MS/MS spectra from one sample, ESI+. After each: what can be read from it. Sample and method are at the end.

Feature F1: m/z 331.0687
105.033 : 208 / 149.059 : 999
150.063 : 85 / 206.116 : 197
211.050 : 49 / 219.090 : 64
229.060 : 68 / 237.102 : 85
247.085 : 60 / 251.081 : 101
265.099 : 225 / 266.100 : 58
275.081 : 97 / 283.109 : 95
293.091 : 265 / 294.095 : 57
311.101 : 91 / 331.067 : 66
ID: Best ion formula, uncertain: C17H12N2NaO4+. Another ion of the same compound would help confirm this. Estimated probability 0.73. RT 276 s.
Annotated peaks: 105.033: C7H5O+; 149.059: C9H9O2+; 219.090: C15H11N2+; 229.060: C12H9N2O3+; 247.085: C16H11N2O+ (loss of CHNaO3); 251.081: C15H11N2O2+ (loss of C2HNaO2); 331.067: C17H12N2NaO4+ precursor

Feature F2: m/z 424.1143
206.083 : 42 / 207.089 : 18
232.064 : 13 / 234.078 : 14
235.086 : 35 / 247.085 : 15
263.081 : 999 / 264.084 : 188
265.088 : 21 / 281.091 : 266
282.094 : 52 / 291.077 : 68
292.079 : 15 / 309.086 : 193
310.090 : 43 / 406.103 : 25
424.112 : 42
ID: Ion C21H18N3O7+, likely [M+H]+ of C21H17N3O7; structure open. Estimated probability 0.85. RT 284 s.
Candidates for C21H17N3O7 [M+H]+, with the chance of each: O=C(O)CC(NC(=O)c1cc2c([nH]c3ccccc32)c(-c2ccc(CO)o2)n1)C(=O)O (in silico) (17%); none of these (83%)
Annotated peaks: 263.081: C16H11N2O2+; 281.091: C16H13N2O3+; 309.086: C17H13N2O4+; 424.112: C21H18N3O7+ precursor

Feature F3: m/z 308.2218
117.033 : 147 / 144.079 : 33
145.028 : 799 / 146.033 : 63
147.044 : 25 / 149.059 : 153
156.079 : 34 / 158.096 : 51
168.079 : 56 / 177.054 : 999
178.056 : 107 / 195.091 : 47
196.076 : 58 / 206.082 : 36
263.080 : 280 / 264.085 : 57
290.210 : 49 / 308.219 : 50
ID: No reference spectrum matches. Tentative formulas, best first: C18H30NO3+ 0.62. If right, neutral C18H29NO3, [M+H]+. Under C18H30NO3+: fragment formulas: 290.210 C18H28NO2+, 168.079 C12H10N+, 158.096 C11H12N+, 149.059 C9H9O2+, 145.028 C9H5O2+, 117.033 C8H5O+. RT 285 s.

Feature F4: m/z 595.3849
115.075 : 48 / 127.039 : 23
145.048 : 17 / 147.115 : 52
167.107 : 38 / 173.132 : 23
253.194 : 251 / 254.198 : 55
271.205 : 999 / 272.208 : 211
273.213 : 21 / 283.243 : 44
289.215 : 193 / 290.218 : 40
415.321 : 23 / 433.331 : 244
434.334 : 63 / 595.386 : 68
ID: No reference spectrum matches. No formula scored well. Mass differences fit C6H10O5 to 433.331. Small ions: 147.115 C11H15+. RT 299 s.

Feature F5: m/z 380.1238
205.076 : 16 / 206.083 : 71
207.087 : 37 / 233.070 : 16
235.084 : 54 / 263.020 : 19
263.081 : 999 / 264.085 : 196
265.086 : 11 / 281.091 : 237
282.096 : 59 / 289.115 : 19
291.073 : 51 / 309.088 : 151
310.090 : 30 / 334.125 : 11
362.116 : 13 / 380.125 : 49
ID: Ion C20H18N3O5+, likely [M+H]+ of C20H17N3O5; structure open. RT 308 s.

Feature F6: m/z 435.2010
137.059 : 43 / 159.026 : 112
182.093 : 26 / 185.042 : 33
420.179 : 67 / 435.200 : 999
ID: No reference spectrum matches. Tentative formulas, best first: C24H27N4O4+ 0.19. RT 314 s.

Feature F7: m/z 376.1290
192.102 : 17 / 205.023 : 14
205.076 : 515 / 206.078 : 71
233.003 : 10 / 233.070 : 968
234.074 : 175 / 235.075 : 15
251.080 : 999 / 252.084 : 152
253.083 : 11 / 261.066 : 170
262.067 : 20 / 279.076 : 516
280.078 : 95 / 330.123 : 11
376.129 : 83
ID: Best ion formula, uncertain: C21H18N3O4+. Estimated probability 0.60. RT 329 s.
Candidates for C21H17N3O4 [M+H]+, with the chance of each: O=C(O)C1CCCN1C(=O)c1cc2c([nH]c3ccccc32)c(-c2ccoc2)n1 (in silico) (14%); none of these (86%)
Annotated peaks: 205.076: C14H9N2+; 233.070: C15H9N2O+; 251.080: C15H11N2O2+; 279.076: C16H11N2O3+ (loss of C5H7NO); 376.129: C21H18N3O4+ precursor

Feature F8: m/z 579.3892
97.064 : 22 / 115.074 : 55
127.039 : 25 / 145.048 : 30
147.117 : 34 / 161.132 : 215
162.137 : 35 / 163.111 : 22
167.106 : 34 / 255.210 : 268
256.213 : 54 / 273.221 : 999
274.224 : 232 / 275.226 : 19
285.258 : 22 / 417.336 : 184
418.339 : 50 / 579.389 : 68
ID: Likely Timosaponin a1, CC1CCC2(OC1)OC1CC3C4CCC5CC(OC6OC(CO)C(O)C(O)C6O)CCC5(C)C4CCC3(C)C1C2C or a close isomer (C33H54O8, [M+H]+). Estimated probability 0.72. RT 333 s.
Candidates, with the chance of each: Timosaponin a1, CC1CCC2(OC1)OC1CC3C4CCC5CC(OC6OC(CO)C(O)C(O)C6O)CCC5(C)C4CCC3(C)C1C2C as [M+H]+ (20%); Asparagoside B, CC(CCC1(O)OC2CC3C4CCC5CC(O)CCC5(C)C4CCC3(C)C2C1C)COC1OC(CO)C(O)C(O)C1O as [M+H-H2O]+ (7%); none of these (73%)
Annotated peaks: 115.074: C6H11O2+; 161.132: C12H17+; 255.210: C19H27+; 273.221: C19H29O+; 579.389: C33H55O8+ precursor

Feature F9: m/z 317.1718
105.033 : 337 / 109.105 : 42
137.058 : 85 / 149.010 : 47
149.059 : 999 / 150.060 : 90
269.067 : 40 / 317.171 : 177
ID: Best ion formula, uncertain: C17H26NaO4+. Estimated probability 0.67. RT 345 s.
Annotated peaks: 105.033: C7H5O+; 137.058: C8H9O2+; 149.059: C9H9O2+; 317.171: C17H26NaO4+ precursor

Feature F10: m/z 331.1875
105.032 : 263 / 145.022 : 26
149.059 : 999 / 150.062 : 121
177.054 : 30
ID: Best ion formula, uncertain: C18H28NaO4+. Estimated probability 0.70. RT 371 s.
Candidates for C18H28O4 [M+Na]+, with the chance of each: 2-(2-heptoxyethoxy)ethyl benzoate, CCCCCCCOCCOCCOC(=O)c1ccccc1 (47%); none of these (53%)
Annotated peaks: 105.032: C7H5O+; 149.059: C9H9O2+

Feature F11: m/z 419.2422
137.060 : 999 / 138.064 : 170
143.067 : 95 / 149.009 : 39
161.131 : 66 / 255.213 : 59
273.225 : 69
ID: Best ion formula, uncertain: C24H35O6+. Estimated probability 0.71. RT 391 s.
Annotated peaks: 137.060: C8H9O2+; 161.131: C12H17+

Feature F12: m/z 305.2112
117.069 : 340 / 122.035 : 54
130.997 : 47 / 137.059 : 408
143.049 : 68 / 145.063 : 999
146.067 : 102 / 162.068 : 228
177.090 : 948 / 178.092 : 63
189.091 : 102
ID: Likely 8-Gingerol, CCCCCCCC(O)CC(=O)CCc1ccc(O)c(OC)c1 (C19H30O4, [M+H-H2O]+). Likely class: Phenols. Estimated probability 0.73. RT 396 s.
Candidates for C19H30O4 [M+H-H2O]+, with the chance of each: 8-Gingerol, CCCCCCCC(O)CC(=O)CCc1ccc(O)c(OC)c1 (73%); none of these (27%)
Annotated peaks: 117.069: C9H9+; 137.059: C8H9O2+ (piece *Cc1ccc(O)c(OC)c1); 143.049: C10H7O+; 145.063: C10H9O+; 177.090: C11H13O2+; 189.091: C12H13O2+

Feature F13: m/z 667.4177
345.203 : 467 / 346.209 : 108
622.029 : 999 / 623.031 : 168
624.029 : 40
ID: Ion formula C38H60NaO8+; adduct and structure open. A better scan would help confirm this. Much of the strong signal is not assigned to this ion. RT 397 s.

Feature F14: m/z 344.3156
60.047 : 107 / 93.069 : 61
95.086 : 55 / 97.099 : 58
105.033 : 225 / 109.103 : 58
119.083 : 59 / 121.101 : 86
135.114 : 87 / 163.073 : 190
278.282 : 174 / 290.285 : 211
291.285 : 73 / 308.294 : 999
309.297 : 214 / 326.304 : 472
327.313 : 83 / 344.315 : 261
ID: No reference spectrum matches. Tentative formulas, best first: C20H42NO3+ 0.92. If right, neutral C20H41NO3, [M+H]+. Under C20H42NO3+: fragments: 326.304 C20H40NO2+, 308.294 C20H38NO+, 278.282 C19H36N+, 121.101 C9H13+, 95.086 C7H11+, 93.069 C7H9+. Mass differences fit H2O to 326.304, 2 H2O to 308.294. RT 401 s.

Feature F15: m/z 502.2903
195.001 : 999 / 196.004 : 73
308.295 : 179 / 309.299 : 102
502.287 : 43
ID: [M+Na]+ of C23H46NO7P; a weak lead is GP-NAE 18:1, CCCCCCCCC=CCCCCCCCC(=O)NCCOP(=O)(O)OCC(O)CO or something close to it. Likely class: Glycerophospholipids. Estimated probability 0.52. RT 416 s.
Candidates for C23H46NO7P [M+Na]+, with the chance of each: GP-NAE 18:1, CCCCCCCCC=CCCCCCCCC(=O)NCCOP(=O)(O)OCC(O)CO (52%); CCCCCCCCC=CCCCCCCCC(=O)C(CN)OP(=O)(O)OCC(O)CO (6%); none of these (42%)
Annotated peaks: 195.001: C3H9NaO6P+; 502.287: C23H46NNaO7P+ precursor

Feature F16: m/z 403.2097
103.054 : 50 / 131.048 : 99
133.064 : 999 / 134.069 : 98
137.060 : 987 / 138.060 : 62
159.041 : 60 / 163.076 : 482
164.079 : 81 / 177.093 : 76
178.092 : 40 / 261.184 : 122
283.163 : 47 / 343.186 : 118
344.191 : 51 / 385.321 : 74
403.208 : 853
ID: Likely Diacetoxy-6-gingerdiol, CCCCCC(CC(CCc1ccc(O)c(OC)c1)OC(C)=O)OC(C)=O or a close isomer (C21H32O6, [M+Na]+). Likely class: Fatty Acyls. Estimated probability 0.74. RT 425 s.
Candidates for C21H32O6 [M+Na]+, with the chance of each: Diacetoxy-6-gingerdiol, CCCCCC(CC(CCc1ccc(O)c(OC)c1)OC(C)=O)OC(C)=O (74%); none of these (26%)
Annotated peaks: 103.054: C8H7+; 131.048: C9H7O+; 133.064: C9H9O+; 137.060: C8H9O2+; 159.041: C8H8NaO2+; 261.184: C17H25O2+; 343.186: C19H28NaO4+ (loss of C2H4O2); 403.208: C21H32NaO6+ precursor

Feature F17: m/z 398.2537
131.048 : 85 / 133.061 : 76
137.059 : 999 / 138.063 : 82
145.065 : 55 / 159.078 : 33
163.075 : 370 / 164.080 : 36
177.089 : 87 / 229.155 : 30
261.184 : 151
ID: [M+NH4]+ of C21H32O6; a weak lead is Diacetoxy-6-gingerdiol, CCCCCC(CC(CCc1ccc(O)c(OC)c1)OC(C)=O)OC(C)=O or something close to it. Estimated probability 0.65. RT 426 s.
Candidates for C21H32O6 [M+NH4]+, with the chance of each: Diacetoxy-6-gingerdiol, CCCCCC(CC(CCc1ccc(O)c(OC)c1)OC(C)=O)OC(C)=O (65%); none of these (35%)
Annotated peaks: 131.048: C9H7O+; 137.059: C8H9O2+; 145.065: C10H9O+; 163.075: C10H11O2+; 177.089: C11H13O2+; 261.184: C17H25O2+

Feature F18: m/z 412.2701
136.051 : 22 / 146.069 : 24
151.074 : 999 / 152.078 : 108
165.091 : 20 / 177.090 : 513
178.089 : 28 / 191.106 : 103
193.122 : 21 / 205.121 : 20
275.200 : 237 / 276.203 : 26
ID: Likely CCCCCC(CC(CCc1ccc(OC)c(OC)c1)OC(C)=O)OC(C)=O or a close isomer (C22H34O6, [M+NH4]+). Likely class: Fatty Acyls. Estimated probability 0.76. RT 451 s.
Candidates for C22H34O6 [M+NH4]+, with the chance of each: CCCCCC(CC(CCc1ccc(OC)c(OC)c1)OC(C)=O)OC(C)=O (76%); none of these (24%)
Annotated peaks: 151.074: C9H11O2+; 177.090: C11H13O2+; 191.106: C12H15O2+; 275.200: C18H27O2+

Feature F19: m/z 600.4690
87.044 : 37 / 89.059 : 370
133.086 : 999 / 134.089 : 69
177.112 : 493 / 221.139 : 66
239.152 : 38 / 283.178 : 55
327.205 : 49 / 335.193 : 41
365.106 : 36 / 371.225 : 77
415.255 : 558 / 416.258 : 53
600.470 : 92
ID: Likely Polidocanol, CCCCCCCCCCCCOCCOCCOCCOCCOCCOCCOCCOCCOCCO or a close isomer (C30H62O10, [M+NH4]+). Likely class: Organooxygen compounds. Estimated probability 0.73. RT 465 s.
Candidates for C30H62O10 [M+NH4]+, with the chance of each: Polidocanol, CCCCCCCCCCCCOCCOCCOCCOCCOCCOCCOCCOCCOCCO (73%); none of these (27%)
Annotated peaks: 89.059: C4H9O2+; 133.086: C6H13O3+; 177.112: C8H17O4+; 371.225: C16H35O9+; 600.470: C30H66NO10+ precursor

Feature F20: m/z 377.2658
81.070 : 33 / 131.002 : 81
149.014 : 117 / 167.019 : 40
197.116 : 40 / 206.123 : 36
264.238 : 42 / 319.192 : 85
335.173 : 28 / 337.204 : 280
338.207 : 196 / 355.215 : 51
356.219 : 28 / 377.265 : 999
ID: Ion formula C21H38NaO4+; adduct and structure open. Another ion of the same compound would help confirm this. RT 489 s.

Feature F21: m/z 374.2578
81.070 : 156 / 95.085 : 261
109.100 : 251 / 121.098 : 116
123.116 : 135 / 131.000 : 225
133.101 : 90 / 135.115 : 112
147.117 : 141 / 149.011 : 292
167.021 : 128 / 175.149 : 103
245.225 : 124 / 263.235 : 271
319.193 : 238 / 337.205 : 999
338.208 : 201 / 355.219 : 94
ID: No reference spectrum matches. No formula scored well. Small ions: 147.117 C11H15+, 123.116 C9H15+, 109.100 C8H13+, 95.085 C7H11+, 81.070 C6H9+. RT 490 s.

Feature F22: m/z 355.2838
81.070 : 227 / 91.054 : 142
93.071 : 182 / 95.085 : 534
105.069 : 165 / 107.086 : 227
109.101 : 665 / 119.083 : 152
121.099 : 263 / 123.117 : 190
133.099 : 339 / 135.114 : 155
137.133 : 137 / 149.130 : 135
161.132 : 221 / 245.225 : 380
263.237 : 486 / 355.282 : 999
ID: Ion C21H39O4+, likely [M+H]+ of C21H38O4; structure open. Estimated probability 0.95. RT 491 s.
Annotated peaks: 81.070: C6H9+; 91.054: C7H7+; 95.085: C7H11+; 105.069: C8H9+; 107.086: C8H11+; 109.101: C8H13+; 123.117: C9H15+; 137.133: C10H17+; 161.132: C12H17+; 245.225: C18H29+; 355.282: C21H39O4+ precursor

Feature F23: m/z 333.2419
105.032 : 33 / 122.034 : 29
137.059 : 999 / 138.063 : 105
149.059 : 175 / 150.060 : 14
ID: [M+H]+ of C21H32O3; a weak lead is 10-Shogaol, CCCCCCCCCC=CC(=O)CCc1ccc(O)c(OC)c1 or something close to it. Estimated probability 0.53. RT 494 s.
Candidates for C21H32O3 [M+H]+, with the chance of each: 10-Shogaol, CCCCCCCCCC=CC(=O)CCc1ccc(O)c(OC)c1 (22%); 1-(4-hydroxy-3-methoxyphenyl)tetradec-3-en-5-one, CCCCCCCCCC(=O)C=CCCc1ccc(O)c(OC)c1 (12%); none of these (66%)
Annotated peaks: 137.059: C8H9O2+; 149.059: C9H9O2+

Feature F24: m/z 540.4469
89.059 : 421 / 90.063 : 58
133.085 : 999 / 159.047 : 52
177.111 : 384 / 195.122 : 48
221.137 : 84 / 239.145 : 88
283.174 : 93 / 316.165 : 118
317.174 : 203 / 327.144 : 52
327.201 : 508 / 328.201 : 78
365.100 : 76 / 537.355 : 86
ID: Ion C28H62NO8+, likely [M+NH4]+ of C28H58O8; structure open. Likely class: Organooxygen compounds. Estimated probability 0.80. RT 511 s.
Candidates for C28H58O8 [M+NH4]+, with the chance of each: CCCCCCCCCCCCCCOCCOCCOCCOCCOCCOCCOCCO (51%); CCCCCCCCCCCCC(C)OCCOCCOCCOCCOCCOCCOCCO (in silico) (3%); none of these (46%)
Annotated peaks: 195.122: C8H19O5+; 283.174: C12H27O7+; 327.201: C14H31O8+

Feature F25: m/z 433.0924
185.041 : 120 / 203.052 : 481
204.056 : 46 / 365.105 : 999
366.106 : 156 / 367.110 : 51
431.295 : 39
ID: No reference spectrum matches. Tentative formulas, best first: C21H21O8S+ 0.24; C19H22NaO8S+ 0.15. RT 695 s.

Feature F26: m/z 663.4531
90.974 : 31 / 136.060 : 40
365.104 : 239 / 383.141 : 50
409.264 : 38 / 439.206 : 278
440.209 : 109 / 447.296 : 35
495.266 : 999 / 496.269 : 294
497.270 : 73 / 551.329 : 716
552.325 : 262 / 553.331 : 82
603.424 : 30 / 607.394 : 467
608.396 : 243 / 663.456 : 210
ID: Best ion formula, uncertain: C42H64O4P+. Another ion of the same compound would help confirm this. RT 710 s.

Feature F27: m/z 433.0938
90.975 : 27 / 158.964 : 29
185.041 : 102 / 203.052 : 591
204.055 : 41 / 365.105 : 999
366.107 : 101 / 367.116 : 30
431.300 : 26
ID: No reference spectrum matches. Tentative formulas, best first: C21H21O8S+ 0.90. If right, neutral C21H20O8S, [M+H]+. Under C21H21O8S+: main product ions: 203.052 C12H11OS+, 185.041 C12H9S+. RT 778 s.

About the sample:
Source given for the study: food fermentation metagenome
Mass spectrometer: maXis
Preparation in this study: Ethanol extraction of fermented liquids; C18 reversed-phase UHPLC, Bruker maXis Impact, positive polarity LC-MS/MS.
This injection: extract: ethanol; setting: food; material: Teriyaki_sauce; food ontology: plant; method: C18 RP-UHPLC, positive mode, maXis Impact
Project: GFOP - Food - Plate3 fermentedLQ
Accession: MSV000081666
